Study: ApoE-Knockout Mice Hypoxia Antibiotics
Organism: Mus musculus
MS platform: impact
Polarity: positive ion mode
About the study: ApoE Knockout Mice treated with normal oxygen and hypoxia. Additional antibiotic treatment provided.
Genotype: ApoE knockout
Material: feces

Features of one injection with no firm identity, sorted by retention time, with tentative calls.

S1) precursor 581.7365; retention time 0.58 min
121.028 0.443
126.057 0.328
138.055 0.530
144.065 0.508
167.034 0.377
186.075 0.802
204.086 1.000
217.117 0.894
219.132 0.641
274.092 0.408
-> Fragments with one fitting formula: 144.065 C6H10NO3+, 138.055 C7H8NO2+. Formula: undetermined. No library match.

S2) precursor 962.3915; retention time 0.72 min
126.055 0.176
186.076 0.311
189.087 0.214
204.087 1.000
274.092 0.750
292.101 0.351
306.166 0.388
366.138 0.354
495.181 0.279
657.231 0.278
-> Formula: undetermined. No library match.

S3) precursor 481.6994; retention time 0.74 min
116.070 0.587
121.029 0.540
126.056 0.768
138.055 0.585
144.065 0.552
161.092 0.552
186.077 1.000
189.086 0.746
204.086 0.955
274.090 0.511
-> Fragments with one fitting formula: 144.065 C6H10NO3+, 138.055 C7H8NO2+, 126.056 C6H8NO2+, 116.070 C5H10NO2+. Formula: undetermined. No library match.

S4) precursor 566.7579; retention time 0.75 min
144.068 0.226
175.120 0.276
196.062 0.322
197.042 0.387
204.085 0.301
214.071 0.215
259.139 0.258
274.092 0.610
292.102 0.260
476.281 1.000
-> Formula: undetermined. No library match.

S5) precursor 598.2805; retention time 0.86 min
126.054 0.652 (C6H8NO2+)
138.055 0.669 (C7H8NO2+)
144.065 0.565 (C6H10NO3+)
168.067 0.215 (C11H8N2+•)
186.076 1.000 (C8H12NO4+)
187.145 0.205
197.044 0.374 (C9H9O5+)
204.087 0.782 (C8H14NO5+)
233.148 0.672 (C10H21N2O4+)
366.142 0.400
-> Likely formula C24H43N3O14 ([M+H]+, ion C24H44N3O14+). This scan alone may not settle the call.
Ranked candidates for C24H43N3O14 [M+H]+: CCC(C)C(NC(=O)C(N)C(C)OC1OC(CO)C(O)C(OC2OC(CO)C(O)C(O)C2O)C1NC(C)=O)C(=O)O (in silico) 0.07; CC(=O)NC1C(OC(C)C(N)C(=O)NC(CC(C)C)C(=O)O)OC(CO)C(O)C1OC1OC(CO)C(O)C(O)C1O (in silico) 0.03; none of these 0.90

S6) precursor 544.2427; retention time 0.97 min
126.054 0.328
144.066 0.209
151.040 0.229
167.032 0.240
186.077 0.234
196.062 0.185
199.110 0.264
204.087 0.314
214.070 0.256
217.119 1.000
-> Fragments with one fitting formula: 144.066 C6H10NO3+. Formula: undetermined. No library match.

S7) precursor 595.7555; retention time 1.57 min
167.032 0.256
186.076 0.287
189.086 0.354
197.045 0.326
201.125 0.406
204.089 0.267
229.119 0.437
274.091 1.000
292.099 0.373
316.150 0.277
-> Formula: undetermined. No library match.

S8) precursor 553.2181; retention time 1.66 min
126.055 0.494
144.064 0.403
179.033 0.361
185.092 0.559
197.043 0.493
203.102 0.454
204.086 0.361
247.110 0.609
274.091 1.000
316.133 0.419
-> Formula: undetermined. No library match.

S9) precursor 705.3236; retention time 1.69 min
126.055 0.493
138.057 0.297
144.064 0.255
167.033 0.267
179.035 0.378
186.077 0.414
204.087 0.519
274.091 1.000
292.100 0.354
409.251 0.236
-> Fragments with one fitting formula: 126.055 C6H8NO2+. Formula: undetermined. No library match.

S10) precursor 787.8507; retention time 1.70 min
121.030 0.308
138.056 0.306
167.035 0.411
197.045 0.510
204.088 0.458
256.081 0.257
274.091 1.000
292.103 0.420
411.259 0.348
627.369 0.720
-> Fragments with one fitting formula: 138.056 C7H8NO2+. Formula: undetermined. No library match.

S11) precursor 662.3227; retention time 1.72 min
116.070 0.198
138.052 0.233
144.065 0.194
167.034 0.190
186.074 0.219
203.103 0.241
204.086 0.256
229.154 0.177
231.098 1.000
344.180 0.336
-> Fragments with one fitting formula: 116.070 C5H10NO2+. Formula: undetermined. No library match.

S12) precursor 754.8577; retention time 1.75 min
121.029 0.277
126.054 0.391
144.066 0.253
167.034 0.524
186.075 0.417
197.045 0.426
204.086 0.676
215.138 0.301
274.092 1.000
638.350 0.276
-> Fragments with one fitting formula: 144.066 C6H10NO3+. Formula: undetermined. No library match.

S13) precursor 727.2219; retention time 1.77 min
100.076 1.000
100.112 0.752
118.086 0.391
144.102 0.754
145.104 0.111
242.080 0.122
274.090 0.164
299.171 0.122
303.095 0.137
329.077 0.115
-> Fragments with one fitting formula: 118.086 C5H12NO2+, 100.112 C6H14N+, 100.076 C5H10NO+. Formula: undetermined. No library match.

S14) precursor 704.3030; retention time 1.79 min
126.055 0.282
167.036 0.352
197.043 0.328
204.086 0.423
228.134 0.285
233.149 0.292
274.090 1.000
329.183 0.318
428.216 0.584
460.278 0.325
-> Formula: undetermined. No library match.

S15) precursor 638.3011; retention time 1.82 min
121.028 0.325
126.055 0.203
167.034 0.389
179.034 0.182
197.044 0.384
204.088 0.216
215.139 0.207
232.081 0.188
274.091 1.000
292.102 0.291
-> Fragments with one fitting formula: 126.055 C6H8NO2+. Formula: undetermined. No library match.

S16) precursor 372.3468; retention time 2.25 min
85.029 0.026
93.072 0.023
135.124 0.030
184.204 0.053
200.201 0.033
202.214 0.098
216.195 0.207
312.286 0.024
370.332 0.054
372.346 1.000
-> Best ion formula, uncertain: C22H46NO3+.

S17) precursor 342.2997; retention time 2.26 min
97.101 0.040 (C7H13+)
170.154 0.049 (C10H20NO+)
186.146 0.046
188.164 0.188 (C10H22NO2+)
189.168 0.051
198.186 0.040 (C12H24NO+)
200.201 0.217 (C12H26NO+)
201.206 0.032
314.171 0.040
342.299 1.000 (precursor)
-> Best ion formula, uncertain: C20H40NO3+.

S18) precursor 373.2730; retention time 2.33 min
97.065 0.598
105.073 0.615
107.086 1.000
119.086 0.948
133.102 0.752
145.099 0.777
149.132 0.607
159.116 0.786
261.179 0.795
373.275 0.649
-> Ion formula C24H37O3+; adduct and structure open.

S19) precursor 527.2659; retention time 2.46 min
131.085 0.338 (C10H11+)
143.083 0.346
145.100 0.625 (C11H13+)
173.097 0.423 (C12H13O+)
211.148 0.356 (C16H19+)
267.172 0.444 (C19H23O+)
353.246 0.423 (C24H33O2+)
393.279 0.697 (C24H41O2S+)
394.281 0.390
411.289 1.000 (C24H43O3S+)
-> Likely formula C27H42O8S ([M+H]+, ion C27H43O8S+). Class: Steroids and steroid derivatives.

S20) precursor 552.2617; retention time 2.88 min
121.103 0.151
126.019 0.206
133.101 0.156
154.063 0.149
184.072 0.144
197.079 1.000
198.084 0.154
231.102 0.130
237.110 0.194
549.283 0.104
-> Fragments with one fitting formula: 133.101 C10H13+, 126.019 C5H4NO3+. Formula: undetermined. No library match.

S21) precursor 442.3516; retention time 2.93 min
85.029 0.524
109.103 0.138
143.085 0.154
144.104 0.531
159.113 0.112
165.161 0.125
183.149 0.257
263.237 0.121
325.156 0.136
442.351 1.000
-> Best ion formula, uncertain: C25H48NO5+. This scan alone may not settle the call.

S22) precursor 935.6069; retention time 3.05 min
104.107 0.223 (C5H14NO+)
119.087 0.062
184.072 0.719 (C5H15NO4P+)
450.299 0.108
468.187 0.054
468.307 1.000
469.312 0.225
470.304 0.060
490.290 0.061 (C24H45NO7P+)
935.607 0.081 (precursor)
-> Tentatively the lipid LPC 14:0 or its isomer PC O-14:0 (C22H46NO7P, [2M+H]+). This ion alone may not settle the call.

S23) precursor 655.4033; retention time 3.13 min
137.096 0.104 (C9H13O+)
142.021 0.051
165.053 0.060 (C9H9O3+)
165.090 1.000 (C10H13O2+)
166.092 0.107
193.059 0.059
270.203 0.055
301.222 0.063
425.148 0.060
596.264 0.063
-> Best ion formula, uncertain: C35H59O11+. This scan alone may not settle the call.

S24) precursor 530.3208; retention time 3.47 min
86.098 0.216
104.107 0.516 (C5H14NO+)
146.982 0.577 (C2H5NaO4P+)
184.072 0.484
216.976 0.180
240.097 0.168
325.277 0.329 (C23H35N+•)
471.247 1.000 (C22H41NaO7P+ (C3H9N lost))
472.250 0.344
483.246 0.168
-> Likely formula C25H50NO7P ([M+Na]+, ion C25H50NNaO7P+). Class: Glycerophospholipids.

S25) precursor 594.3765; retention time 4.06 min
80.950 0.083
95.077 0.090
98.984 0.090 (H4O4P+)
125.000 0.194 (C2H6O4P+)
184.073 1.000 (C5H15NO4P+)
227.145 0.104
321.195 0.080
398.166 0.087
560.871 0.097
573.162 0.085
-> Tentatively the lipid PC 21:1;O (C29H56NO9P, [M+H]+).

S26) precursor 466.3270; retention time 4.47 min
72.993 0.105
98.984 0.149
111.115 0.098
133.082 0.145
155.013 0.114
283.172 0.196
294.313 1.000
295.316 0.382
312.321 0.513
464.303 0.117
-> Ion formula C23H49NO6P+; adduct and structure open.

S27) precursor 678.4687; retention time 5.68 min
104.107 0.045 (C5H14NO+)
124.998 0.033
129.173 0.038
184.074 1.000 (C5H15NO4P+)
185.043 0.061
185.078 0.138
320.193 0.034
325.211 0.371 (C15H34O5P+)
326.212 0.043
651.619 0.037
-> Likely formula C35H68NO9P ([M+H]+, ion C35H69NO9P+). Class: Glycerophospholipids.

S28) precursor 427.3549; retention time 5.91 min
137.096 0.141 (C9H13O+)
149.098 0.267
163.106 0.146
165.092 1.000 (C10H13O2+)
177.093 0.223
187.109 0.135
189.087 0.132
191.106 0.416 (C12H15O2+)
203.102 0.162
205.123 0.364 (C13H17O2+)
-> Ion formula C29H47O2+; adduct and structure open. This scan alone may not settle the call.
Ranked candidates for C29H46O2 [M+H]+: Cc1c(C)c2c(c(C)c1O)CCC(C)(CCCC(C)CC=CC(C)C=CCC(C)C)O2 0.09; CC(C)=CCCC(C)=CCCC(C)CCCC1(C)CCc2c(C)c(O)c(C)c(C)c2O1 0.07; none of these 0.84

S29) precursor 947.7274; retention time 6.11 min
140.063 0.069
146.984 0.062
185.892 0.077
485.296 0.145
485.360 1.000
486.367 0.193
487.365 0.073
751.506 0.073 (C44H72NaO8+)
809.649 0.069
811.520 0.064
-> Best ion formula, uncertain: C58H100NaO8+. This ion alone may not settle the call.

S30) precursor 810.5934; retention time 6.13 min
146.982 1.000
184.073 0.840 (C5H15NO4P+)
625.511 0.274 (C34H74O7P+)
626.519 0.137
627.532 0.244 (C41H71O4+)
628.531 0.134 (C40H70NO4+)
749.507 0.202
751.522 0.249 (C43H76O8P+ (C3H9N lost))
808.577 0.235
810.595 0.299 (precursor)
-> Ion formula C46H85NO8P+; adduct and structure open. This scan alone may not settle the call.

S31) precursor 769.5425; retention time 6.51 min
133.083 0.174
146.981 0.121
164.012 0.085
177.115 0.085
184.074 1.000 (C5H15NO4P+)
186.084 0.076
377.208 0.081
385.263 0.074
625.523 0.092
631.562 0.083
-> Tentatively the lipid PC 34:5 (C42H74NO8P, [M+NH4]+). This scan alone may not settle the call.

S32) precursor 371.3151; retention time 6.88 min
101.059 1.000 (C5H9O2+)
105.070 0.346 (C8H9+)
107.084 0.275 (C8H11+)
111.044 0.550 (C6H7O2+)
119.082 0.290
129.056 0.750
147.064 0.452
147.117 0.378 (C11H15+)
161.133 0.671 (C12H17+)
369.350 0.253
-> Best ion formula, uncertain: C22H43O4+.

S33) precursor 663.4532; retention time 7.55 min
383.138 0.147 (C22H24O4P+)
439.203 0.589 (C26H32O4P+)
440.209 0.143
495.265 1.000 (C30H40O4P+)
496.269 0.404
497.269 0.114
551.327 0.770 (C34H48O4P+)
552.326 0.174
607.387 0.314 (C38H56O4P+ (C4H8 lost))
608.390 0.152
-> [M+H]+ of C42H63O4P; best candidate, uncertain: Tris(2,4-di-tert-butylphenyl)phosphate, CC(C)(C)c1ccc(OP(=O)(Oc2ccc(C(C)(C)C)cc2C(C)(C)C)Oc2ccc(C(C)(C)C)cc2C(C)(C)C)c(C(C)(C)C)c1. Class: Organic phosphoric acids and derivatives.
Ranked candidates for C42H63O4P [M+H]+: Tris(2,4-di-tert-butylphenyl)phosphate, CC(C)(C)c1ccc(OP(=O)(Oc2ccc(C(C)(C)C)cc2C(C)(C)C)Oc2ccc(C(C)(C)C)cc2C(C)(C)C)c(C(C)(C)C)c1 0.51; none of these 0.49

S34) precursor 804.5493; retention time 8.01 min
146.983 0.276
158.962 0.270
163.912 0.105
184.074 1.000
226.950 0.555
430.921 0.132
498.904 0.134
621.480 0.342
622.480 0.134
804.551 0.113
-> Likely the lipid PC 38:7 (C46H78NO8P, [M+H]+). Much of the strong signal is not assigned to this ion.
